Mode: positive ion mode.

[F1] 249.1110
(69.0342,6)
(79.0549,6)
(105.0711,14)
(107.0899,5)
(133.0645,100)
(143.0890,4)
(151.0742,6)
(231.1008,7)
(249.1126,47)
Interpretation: Tentative composition C14H17O4+. A better scan would help confirm this. Confidence 0.86. Retention 1.2 min.
Peak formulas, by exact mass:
- 69.0342 C4H5O+
- 79.0549 C6H7+
- 133.0645 C9H9O+
- 231.1008 C14H15O3+ loss of H2O
- 249.1126 precursor

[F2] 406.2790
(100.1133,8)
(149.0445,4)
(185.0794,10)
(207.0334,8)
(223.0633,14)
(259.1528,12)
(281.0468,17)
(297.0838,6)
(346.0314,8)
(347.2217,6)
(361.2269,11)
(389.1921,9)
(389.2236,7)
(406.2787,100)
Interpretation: No annotation. Retention 1.2 min.

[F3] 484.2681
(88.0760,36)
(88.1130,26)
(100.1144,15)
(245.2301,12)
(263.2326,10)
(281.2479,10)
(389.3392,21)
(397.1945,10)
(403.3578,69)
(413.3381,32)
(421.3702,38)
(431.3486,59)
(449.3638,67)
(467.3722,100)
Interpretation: Small ions: 88.1130 C5H14N+, 88.0760 C4H10NO+. Retention 1.2 min.

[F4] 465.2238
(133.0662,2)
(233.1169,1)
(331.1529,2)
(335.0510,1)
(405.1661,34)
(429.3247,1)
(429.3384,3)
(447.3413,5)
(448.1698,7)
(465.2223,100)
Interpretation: Tentative composition C26H34NaO6+. A better scan would help confirm this. Confidence 0.68. Retention 1.2 min.
Peak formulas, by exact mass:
- 233.1169 C14H17O3+
- 405.1661 C23H26NaO5+ loss of C3H8O
- 465.2223 precursor

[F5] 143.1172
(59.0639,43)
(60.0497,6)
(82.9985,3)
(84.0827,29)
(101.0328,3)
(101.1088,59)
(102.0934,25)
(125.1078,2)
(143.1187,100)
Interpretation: Tentative composition C7H15N2O+. This spectrum alone may not be enough to confirm it. Retention 1.2 min.

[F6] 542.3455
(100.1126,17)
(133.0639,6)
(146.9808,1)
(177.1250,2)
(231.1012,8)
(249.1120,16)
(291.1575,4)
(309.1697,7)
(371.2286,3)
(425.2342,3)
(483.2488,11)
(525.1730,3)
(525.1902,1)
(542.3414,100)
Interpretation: Small ions: 100.1126 C6H14N+. Retention 1.2 min.

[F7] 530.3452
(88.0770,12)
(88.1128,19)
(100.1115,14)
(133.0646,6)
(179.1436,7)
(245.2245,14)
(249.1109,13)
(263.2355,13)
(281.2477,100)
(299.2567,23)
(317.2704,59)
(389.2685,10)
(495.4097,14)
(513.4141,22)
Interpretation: Small ions: 100.1115 C6H14N+, 88.1128 C5H14N+. Candidate ion formulas, none certain: C31H48NO6+ 0.12. Retention 1.2 min.

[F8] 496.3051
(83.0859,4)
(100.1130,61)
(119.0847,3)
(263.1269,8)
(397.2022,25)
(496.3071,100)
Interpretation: Candidate ion formulas, none certain: C30H42NO5+ 0.58. If C30H42NO5+: fragment formulas: 397.2022 C24H29O5+, 263.1269 C15H19O4+, 119.0847 C9H11+, 100.1130 C6H14N+, 83.0859 C6H11+. Retention 1.2 min.

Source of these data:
Source: Homo sapiens
Material: plasma
Method: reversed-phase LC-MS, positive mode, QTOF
Clinical group: scleroderma with PAH
Treatment: peak exercise
Study: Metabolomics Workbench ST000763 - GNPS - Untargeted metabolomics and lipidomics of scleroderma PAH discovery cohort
Keywords: Metabolomics Workbench, ST000763, MS analysis
Accession: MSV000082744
